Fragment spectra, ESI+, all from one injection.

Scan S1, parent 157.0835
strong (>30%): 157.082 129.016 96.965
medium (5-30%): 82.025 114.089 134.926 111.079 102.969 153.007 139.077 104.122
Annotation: Best ion formula, uncertain: C6H14NaO3+. This ion alone may not settle the call. Some main peaks are unassigned, so the spectrum may be mixed. Observed at 1.6 min.

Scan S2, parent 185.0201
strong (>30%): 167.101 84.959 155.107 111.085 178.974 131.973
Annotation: Best ion formula, uncertain: C9H6NaO3+. This ion alone may not settle the call. Some main peaks are unassigned, so the spectrum may be mixed. Observed at 1.9 min.

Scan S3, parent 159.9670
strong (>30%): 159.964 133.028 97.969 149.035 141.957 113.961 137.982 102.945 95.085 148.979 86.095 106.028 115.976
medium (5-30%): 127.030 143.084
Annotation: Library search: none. No confident formula. Neutral losses: H2O to 141.957, CO2 to 115.976, CH2O2 to 113.961. Observed at 2.2 min.

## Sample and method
Source: Homo sapiens
Acquired on: maXis
Sample metadata: treatment: personal products before study; material: skin swab, Face; method: C18 positive ESI, maXis Q-TOF; clinical group: healthy; time: week 0
Project: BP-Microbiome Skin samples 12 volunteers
